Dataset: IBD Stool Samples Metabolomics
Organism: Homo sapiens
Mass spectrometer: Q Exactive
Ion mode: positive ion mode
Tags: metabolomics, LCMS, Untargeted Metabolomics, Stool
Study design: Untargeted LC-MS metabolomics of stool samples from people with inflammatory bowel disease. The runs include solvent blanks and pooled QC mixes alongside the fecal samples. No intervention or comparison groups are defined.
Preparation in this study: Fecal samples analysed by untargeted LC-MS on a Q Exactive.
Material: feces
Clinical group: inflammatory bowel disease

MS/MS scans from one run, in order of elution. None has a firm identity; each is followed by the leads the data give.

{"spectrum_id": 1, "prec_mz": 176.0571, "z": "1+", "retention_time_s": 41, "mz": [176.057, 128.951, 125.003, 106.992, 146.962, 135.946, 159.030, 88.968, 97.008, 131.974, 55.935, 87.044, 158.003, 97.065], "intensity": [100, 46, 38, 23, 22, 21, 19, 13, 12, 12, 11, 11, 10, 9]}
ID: Tentative composition C7H6N5O+. The call may need more than this one scan. Some main peaks are unassigned, so the spectrum may be mixed.

{"spectrum_id": 2, "prec_mz": 418.1924, "z": "1+", "retention_time_s": 43, "mz": [143.071, 97.029, 85.029, 201.113, 203.092, 111.044, 129.055, 147.066, 86.097, 117.055, 127.039, 71.086, 103.039, 329.159], "intensity": [100, 89, 37, 17, 16, 14, 13, 9, 8, 8, 7, 7, 7, 6], "annotation": ["C7H11O3+", "C5H5O2+", "C4H5O2+", "C10H17O4+", "C9H15O5+", "C6H7O2+", "C6H9O3+", "C6H11O4+", "", "C5H9O3+", "C6H7O3+", "C5H11+", "C4H7O3+", ""]}
ID: Ion C15H32NO12+, likely [M+NH4]+ of C15H28O12; structure open.
Structure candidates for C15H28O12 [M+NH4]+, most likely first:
  CC(O)COC1C(O)C(CO)OC(OC2C(CO)OC(O)C(O)C2O)C1O (0.05)
  CC(O)COCC1OC(OC2(CO)OC(CO)C(O)C2O)C(O)C(O)C1O (0.05)
  CC(O)COC1C(OC2C(CO)OC(O)C(O)C2O)OC(CO)C(O)C1O (0.04)
  none of these (0.86)

{"spectrum_id": 3, "prec_mz": 341.0773, "z": "1+", "retention_time_s": 44, "mz": [323.067, 324.070, 305.056, 341.078, 277.061, 306.060], "intensity": [100, 20, 11, 4, 3, 2], "annotation": ["C17H11N2O5+ loss of H2O", "", "C17H9N2O4+ loss of 2 H2O", "C17H13N2O6+ precursor", "", ""]}
ID: Tentative composition C17H13N2O6+.
Structure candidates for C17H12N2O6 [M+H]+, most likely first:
  Nc1[nH]c(=O)c(C(=O)O)c(-c2c(O)ccc3ccccc23)c1C(=O)O (0.06)
  O=C(O)c1cccc(Nc2c(Nc3ccccc3O)c(=O)c2=O)c1O (0.05)
  none of these (0.89)

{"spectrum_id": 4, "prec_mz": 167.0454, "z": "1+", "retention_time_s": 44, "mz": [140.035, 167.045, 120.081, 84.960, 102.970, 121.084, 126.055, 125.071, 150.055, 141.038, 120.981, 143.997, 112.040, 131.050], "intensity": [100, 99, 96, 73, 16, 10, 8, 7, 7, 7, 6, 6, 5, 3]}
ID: Likely calcium adduct ion: CaCH11N4O3+.

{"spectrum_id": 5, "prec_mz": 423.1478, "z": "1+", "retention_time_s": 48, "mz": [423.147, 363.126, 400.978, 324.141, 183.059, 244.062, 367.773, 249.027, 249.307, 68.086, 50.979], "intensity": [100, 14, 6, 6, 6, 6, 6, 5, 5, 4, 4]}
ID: The ion is C15H28NaO12+. Another ion of the same compound would help confirm this.

{"spectrum_id": 6, "prec_mz": 274.1768, "z": "1+", "retention_time_s": 49, "mz": [129.102, 72.081, 115.087, 86.097, 132.102, 157.098, 156.066, 143.082, 118.086, 258.077, 205.201, 159.839, 250.933, 242.160], "intensity": [100, 51, 25, 24, 18, 16, 16, 15, 13, 8, 8, 8, 8, 7], "annotation": ["C6H13N2O+ loss of C6H11NO3", "C4H10N+", "C5H11N2O+ loss of C7H13NO3", "C5H12N+ loss of C7H12N2O4", "C6H14NO2+ loss of C6H10N2O2", "C7H13N2O2+ loss of C5H11NO2", "C7H10NO3+ loss of C5H14N2O", "C6H11N2O2+ loss of C6H13NO2", "C5H12NO2+ loss of C7H12N2O2", "", "", "", "", ""]}
ID: Tentative composition C12H24N3O4+.
Structure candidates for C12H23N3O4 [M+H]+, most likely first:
  Gly-Val-Val, CC(C)C(NC(=O)C(NC(=O)CN)C(C)C)C(=O)O (0.13)
  Val-Gly-Val, CC(C)C(N)C(=O)NCC(=O)NC(C(=O)O)C(C)C (0.05)
  CC(C)CC(NC(N)=O)C(=O)NC(C(=O)O)C(C)C (0.04)
  none of these (0.78)

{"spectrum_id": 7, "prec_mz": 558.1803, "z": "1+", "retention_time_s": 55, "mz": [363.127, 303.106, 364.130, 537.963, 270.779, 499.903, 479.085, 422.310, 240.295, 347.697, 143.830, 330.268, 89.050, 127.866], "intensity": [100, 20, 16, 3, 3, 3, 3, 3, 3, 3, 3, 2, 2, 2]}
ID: Formula candidates: C28H32NO9S+ (score 0.51, explains 49%). Top candidate: [M+H]+ of C28H31NO9S. Under C28H32NO9S+: main product ions: 363.127 C19H23O5S+, 303.106 C17H19O3S+.

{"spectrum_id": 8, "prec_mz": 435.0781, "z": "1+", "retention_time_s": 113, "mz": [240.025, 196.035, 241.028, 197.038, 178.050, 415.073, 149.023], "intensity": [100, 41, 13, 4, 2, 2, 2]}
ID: Formula candidates: C20H20ClN2O5S+ (score 0.13, explains 92%).

{"spectrum_id": 9, "prec_mz": 756.2916, "z": "1+", "retention_time_s": 113, "mz": [97.029, 143.071, 298.092, 154.050, 316.103, 85.029, 196.061, 178.050, 280.082, 166.050, 220.061, 262.071, 208.061, 299.095], "intensity": [100, 96, 93, 85, 81, 78, 45, 33, 29, 22, 21, 20, 18, 15], "annotation": ["C5H5O2+", "C7H11O3+", "C13H16NO7+", "C7H8NO3+", "C13H18NO8+", "C4H5O2+", "C9H10NO4+", "C9H8NO3+", "C13H14NO6+", "C8H8NO3+", "C11H10NO4+", "C13H12NO5+", "C10H10NO4+", ""]}
ID: Tentative composition C31H50NO20+.

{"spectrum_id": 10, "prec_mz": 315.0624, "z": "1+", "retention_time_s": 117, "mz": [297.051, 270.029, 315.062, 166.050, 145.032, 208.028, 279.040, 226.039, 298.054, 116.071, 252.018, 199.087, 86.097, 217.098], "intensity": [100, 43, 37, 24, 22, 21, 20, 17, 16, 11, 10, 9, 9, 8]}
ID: Tentative composition C15H11N2O6+. This scan alone may not settle the call.

{"spectrum_id": 11, "prec_mz": 279.1336, "z": "1+", "retention_time_s": 123, "mz": [147.092, 208.029, 226.039, 270.029, 149.024, 279.135, 148.095, 256.040, 86.097, 252.018, 72.081, 85.029, 70.066, 129.103], "intensity": [100, 16, 14, 14, 12, 9, 9, 6, 5, 5, 3, 3, 3, 2], "annotation": ["C9H11N2+ loss of C5H8O4", "", "", "", "C8H5O3+ loss of C6H14N2O", "C14H19N2O4+ precursor", "", "", "C5H12N+ loss of C9H7NO4", "", "", "", "", ""]}
ID: Tentatively alpha-ribazole, Cc1cc2ncn(C3OC(CO)C(O)C3O)c2cc1C (C14H18N2O4, [M+H]+).
Structure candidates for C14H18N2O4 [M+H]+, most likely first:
  alpha-ribazole, Cc1cc2ncn(C3OC(CO)C(O)C3O)c2cc1C (0.59)
  none of these (0.41)

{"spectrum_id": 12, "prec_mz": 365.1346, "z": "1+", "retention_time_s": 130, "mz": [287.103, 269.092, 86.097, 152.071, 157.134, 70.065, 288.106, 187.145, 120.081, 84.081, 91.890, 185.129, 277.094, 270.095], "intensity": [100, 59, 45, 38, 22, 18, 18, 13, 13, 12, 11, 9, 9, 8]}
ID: Formula candidates: C17H21N2O7+ (score 0.71, explains 78%). Top candidate: [M+H]+ of C17H20N2O7. Under C17H21N2O7+: main product ions: 287.103 C15H15N2O4+, 269.092 C15H13N2O3+, 185.129 C9H17N2O2+, 152.071 C8H10NO2+, 120.081 C8H10N+, 86.097 C5H12N+, 84.081 C5H10N+, 70.065 C4H8N+.

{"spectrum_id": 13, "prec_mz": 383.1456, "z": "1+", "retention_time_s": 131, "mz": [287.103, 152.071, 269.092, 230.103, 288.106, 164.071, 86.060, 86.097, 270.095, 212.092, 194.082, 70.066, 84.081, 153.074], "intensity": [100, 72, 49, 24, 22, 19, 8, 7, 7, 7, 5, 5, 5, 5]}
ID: Formula candidates: C17H23N2O8+ (score 0.57, explains 81%). Top candidate: [M+H]+ of C17H22N2O8. Under C17H23N2O8+: main product ions: 287.103 C15H15N2O4+, 269.092 C15H13N2O3+, 230.103 C10H16NO5+, 212.092 C10H14NO4+, 194.082 C10H12NO3+, 164.071 C9H10NO2+, 152.071 C8H10NO2+, 86.097 C5H12N+, 86.060 C4H8NO+, 84.081 C5H10N+, 70.066 C4H8N+.

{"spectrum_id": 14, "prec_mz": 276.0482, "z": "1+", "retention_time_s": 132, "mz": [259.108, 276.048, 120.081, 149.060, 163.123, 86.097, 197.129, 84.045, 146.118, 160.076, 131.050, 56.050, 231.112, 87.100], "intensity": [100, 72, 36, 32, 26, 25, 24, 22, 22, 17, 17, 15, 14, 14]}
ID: The ion is C11H11NNaO6+. Another ion of the same compound would help confirm this.

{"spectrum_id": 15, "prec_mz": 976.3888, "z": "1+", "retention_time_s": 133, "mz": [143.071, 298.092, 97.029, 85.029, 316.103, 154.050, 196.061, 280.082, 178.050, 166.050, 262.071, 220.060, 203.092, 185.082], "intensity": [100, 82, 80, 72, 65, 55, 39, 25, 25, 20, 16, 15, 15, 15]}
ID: By mass alone: 154.050 C7H8NO3+, 143.071 C7H11O3+, 97.029 C5H5O2+, 85.029 C4H5O2+.

{"spectrum_id": 16, "prec_mz": 616.2221, "z": "1+", "retention_time_s": 137, "mz": [421.168, 361.148, 422.172, 362.151, 519.171, 227.090, 560.083, 62.048, 107.140, 365.447, 193.167, 70.065], "intensity": [100, 31, 17, 8, 7, 6, 4, 4, 4, 4, 4, 3], "annotation": ["C16H30NaO11+ loss of C9H9NO4", "C14H26NaO9+", "", "", "", "C9H16NaO5+", "", "", "", "", "", ""]}
ID: Ion C25H39NNaO15+, likely [M+Na]+ of C25H39NO15; structure open. Another ion of the same compound would help confirm this.

{"spectrum_id": 17, "prec_mz": 240.1233, "z": "1+", "retention_time_s": 140, "mz": [240.123, 194.118, 159.044, 175.123, 89.060, 211.145, 133.087, 194.082, 84.081, 123.081, 223.088, 195.123, 148.113, 73.029], "intensity": [100, 45, 44, 33, 27, 19, 17, 16, 14, 12, 12, 11, 11, 11], "annotation": ["C12H18NO4+ precursor", "C11H16NO2+ loss of CH2O2", "C10H7O2+ loss of C2H11NO2", "", "C4H9O2+ loss of C8H9NO2", "", "C6H13O3+ loss of C6H5NO", "C10H12NO3+ loss of C2H6O", "C5H10N+ loss of C7H8O4", "C8H11O+ loss of C4H7NO3", "", "", "C10H14N+ loss of C2H4O4", "C3H5O2+ loss of C9H13NO2"]}
ID: Tentative composition C12H18NO4+.

{"spectrum_id": 18, "prec_mz": 329.0997, "z": "1+", "retention_time_s": 141, "mz": [312.073, 294.062, 329.100, 136.076, 313.076, 85.029, 151.076, 311.089, 295.066, 123.081, 86.097, 176.057, 185.165, 120.081], "intensity": [100, 34, 33, 29, 18, 12, 10, 7, 6, 6, 5, 5, 4, 3], "annotation": ["C14H10N5O4+ loss of NH3", "C14H8N5O3+ loss of H2O + NH3", "C14H13N6O4+ precursor", "C8H10NO+ loss of C6H3N5O3", "", "C4H5O2+", "", "C14H11N6O3+ loss of H2O", "", "", "", "C7H6N5O+ loss of C7H7NO3", "", ""]}
ID: Ion C14H13N6O4+, likely [M+H]+ of C14H12N6O4; structure open.
Structure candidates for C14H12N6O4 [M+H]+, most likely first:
  Nc1nc2ncc(CNc3ccc(C(=O)O)c(O)c3)nc2c(=O)[nH]1 (0.40)
  NC(=O)c1cc(C(=O)Cn2cnc3c(=O)[nH]c(N)nc32)ccc1O (0.07)
  none of these (0.53)

{"spectrum_id": 19, "prec_mz": 219.1494, "z": "1+", "retention_time_s": 148, "mz": [131.050, 202.123, 219.149, 90.977, 72.081, 132.053, 203.127, 89.107, 103.054, 91.889, 147.065, 87.044, 183.102, 82.945], "intensity": [100, 64, 29, 15, 14, 8, 6, 3, 3, 3, 3, 3, 3, 2], "annotation": ["C9H7O+ loss of C4H12N2", "C13H16NO+ loss of NH3", "C13H19N2O+ precursor", "", "C4H10N+ loss of C9H9NO", "", "", "", "", "", "", "", "", ""]}
ID: Tentatively Cinnamoyl putrescin, NCCCCNC(=O)C=Cc1ccccc1 (C13H18N2O, [M+H]+). Likely class: Cinnamic acids and derivatives.
Structure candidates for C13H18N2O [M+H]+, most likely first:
  Cinnamoyl putrescin, NCCCCNC(=O)C=Cc1ccccc1 (0.66)
  none of these (0.34)

{"spectrum_id": 20, "prec_mz": 357.1087, "z": "1+", "retention_time_s": 149, "mz": [339.098, 357.108, 321.087, 340.101, 322.091, 200.140, 86.097], "intensity": [100, 34, 27, 21, 6, 5, 4], "annotation": ["C18H15N2O5+ loss of H2O", "C18H17N2O6+ precursor", "C18H13N2O4+ loss of 2 H2O", "", "", "", ""]}
ID: Ion C18H17N2O6+, likely [M+H]+ of C18H16N2O6; structure open.

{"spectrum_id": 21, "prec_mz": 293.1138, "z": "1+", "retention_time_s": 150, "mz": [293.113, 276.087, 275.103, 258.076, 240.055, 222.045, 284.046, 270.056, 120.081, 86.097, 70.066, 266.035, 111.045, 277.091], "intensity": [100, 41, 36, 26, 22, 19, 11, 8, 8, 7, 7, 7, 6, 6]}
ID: Losses from the precursor: NH3 to 276.087, H2O to 275.103, H2O + NH3 to 258.076. Formula candidates: C14H17N2O5+ (score 0.97, explains 43%). Top candidate: [M+H]+ of C14H16N2O5. Under C14H17N2O5+: peaks explained: 276.087 C14H14NO5+, 275.103 C14H15N2O4+, 258.076 C14H12NO4+, 120.081 C8H10N+, 111.045 C6H7O2+, 86.097 C5H12N+, 70.066 C4H8N+.

{"spectrum_id": 22, "prec_mz": 272.1286, "z": "1+", "retention_time_s": 153, "mz": [272.128, 254.118, 255.121, 90.977, 248.901, 84.960, 192.911, 91.890, 220.906, 228.103, 227.155, 244.097, 81.105, 63.919], "intensity": [100, 48, 7, 4, 4, 3, 3, 3, 3, 2, 2, 2, 2, 1], "annotation": ["C16H18NO3+ precursor", "C16H16NO2+ loss of H2O", "", "", "", "", "", "", "", "C14H14NO2+ loss of C2H4O", "", "C14H14NO3+ loss of C2H4", "", ""]}
ID: Ion C16H18NO3+, likely [M+H]+ of C16H17NO3; structure open.
Structure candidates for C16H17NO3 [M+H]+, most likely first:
  CCn1cc(C(=O)O)c(=O)c2cc3c(cc21)CCCC3 (0.14)
  O=c1oc2c3c4c(cc2cc1CO)CCCN4CCC3 (0.06)
  Cc1cc(C)c2c(=O)c(C(=O)O)cn3c2c1CCC3C (0.04)
  none of these (0.76)

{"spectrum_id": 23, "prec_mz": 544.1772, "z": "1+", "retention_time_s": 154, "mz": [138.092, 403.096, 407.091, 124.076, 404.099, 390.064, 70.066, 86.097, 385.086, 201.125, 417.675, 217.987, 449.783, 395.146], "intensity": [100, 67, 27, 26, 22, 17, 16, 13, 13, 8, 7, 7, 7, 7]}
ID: By mass alone: 138.092 C8H12NO+, 124.076 C7H10NO+, 86.097 C5H12N+, 70.066 C4H8N+. Often a marker: 70.066 (proline immonium); isomers are possible.

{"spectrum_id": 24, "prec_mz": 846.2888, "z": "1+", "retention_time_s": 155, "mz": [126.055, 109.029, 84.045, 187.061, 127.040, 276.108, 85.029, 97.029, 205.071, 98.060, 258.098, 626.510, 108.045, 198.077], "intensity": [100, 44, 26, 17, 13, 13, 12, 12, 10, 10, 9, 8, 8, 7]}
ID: By mass alone: 127.040 C6H7O3+, 126.055 C6H8NO2+, 109.029 C6H5O2+, 108.045 C6H6NO+, 98.060 C5H8NO+, 97.029 C5H5O2+, 85.029 C4H5O2+, 84.045 C4H6NO+. Often a marker: 84.045 (glutamate or glutamine fragment); isomers are possible.

{"spectrum_id": 25, "prec_mz": 442.2706, "z": "1+", "retention_time_s": 158, "mz": [206.118, 442.270, 72.081, 251.103, 107.049, 70.065, 86.097, 130.087, 205.134, 84.081, 277.191, 207.122, 389.104, 287.279], "intensity": [100, 53, 39, 35, 15, 14, 14, 9, 9, 8, 8, 7, 7, 7], "annotation": ["C12H16NO2+", "C25H36N3O4+ precursor", "C4H10N+", "C12H15N2O4+ loss of C13H21N", "C7H7O+", "C4H8N+", "C5H12N+", "C6H12NO2+", "C12H17N2O+", "C5H10N+", "C16H25N2O2+ loss of C9H11NO2", "", "", ""]}
ID: Tentative composition C25H36N3O4+.

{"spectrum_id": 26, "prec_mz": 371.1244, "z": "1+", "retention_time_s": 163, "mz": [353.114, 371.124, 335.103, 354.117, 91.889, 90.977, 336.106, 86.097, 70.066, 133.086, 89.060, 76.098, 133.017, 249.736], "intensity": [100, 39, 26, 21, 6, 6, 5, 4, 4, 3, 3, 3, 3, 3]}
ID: Losses from the precursor: H2O to 353.114, 2 H2O to 335.103. Formula candidates: C19H19N2O6+ (score 0.88, explains 53%). Top candidate: [M+H]+ of C19H18N2O6. Under C19H19N2O6+: main product ions: 353.114 C19H17N2O5+, 335.103 C19H15N2O4+, 86.097 C5H12N+.

{"spectrum_id": 27, "prec_mz": 408.2134, "z": "1+", "retention_time_s": 167, "mz": [166.087, 120.081, 215.139, 86.097, 392.088, 197.129, 374.077, 102.055, 167.090, 243.134, 141.066, 225.124, 70.065, 170.118], "intensity": [100, 72, 67, 67, 55, 42, 19, 17, 16, 14, 13, 12, 9, 9], "annotation": ["C9H12NO2+", "C8H10N+", "C10H19N2O3+ loss of C10H11NO3", "C5H12N+", "", "C10H17N2O2+", "", "C4H8NO2+", "", "C11H19N2O4+ loss of C9H11NO2", "C6H9N2O2+", "C11H17N2O3+ loss of C9H13NO3", "C4H8N+", "C9H16NO2+"]}
ID: [M+H]+ of C20H29N3O6; a weak lead is Glu-Ile-Phe, CCC(C)C(NC(=O)C(N)CCC(=O)O)C(=O)NC(Cc1ccccc1)C(=O)O or something close to it. Likely class: Polypeptides.
Structure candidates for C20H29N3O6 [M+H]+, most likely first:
  Glu-Leu-Phe, CC(C)CC(NC(=O)C(N)CCC(=O)O)C(=O)NC(Cc1ccccc1)C(=O)O (0.30)
  Glu-Ile-Phe, CCC(C)C(NC(=O)C(N)CCC(=O)O)C(=O)NC(Cc1ccccc1)C(=O)O (0.28)
  none of these (0.42)

{"spectrum_id": 28, "prec_mz": 331.1294, "z": "1+", "retention_time_s": 170, "mz": [331.129, 313.118, 295.108, 314.123, 218.263, 107.049, 205.132, 70.065, 168.103, 282.146, 218.274, 71.070, 227.044, 74.097], "intensity": [100, 64, 14, 8, 5, 5, 5, 5, 5, 5, 5, 4, 4, 4], "annotation": ["C17H19N2O5+ precursor", "C17H17N2O4+ loss of H2O", "C17H15N2O3+ loss of 2 H2O", "", "", "C7H7O+", "", "C4H8N+", "C9H14NO2+ loss of C8H5NO3", "", "", "", "", "C4H12N+"]}
ID: Tentative composition C17H19N2O5+.

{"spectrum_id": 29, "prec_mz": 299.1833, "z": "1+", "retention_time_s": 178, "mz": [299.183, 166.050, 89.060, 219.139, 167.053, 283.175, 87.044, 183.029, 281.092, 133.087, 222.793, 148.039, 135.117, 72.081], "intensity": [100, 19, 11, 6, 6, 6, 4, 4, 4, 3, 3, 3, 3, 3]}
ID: By mass alone: 135.117 C10H15+, 133.087 C6H13O3+, 89.060 C4H9O2+, 87.044 C4H7O2+, 72.081 C4H10N+. Often a marker: 133.087 (polyethylene glycol unit), 89.060 (polyethylene glycol unit); isomers are possible.
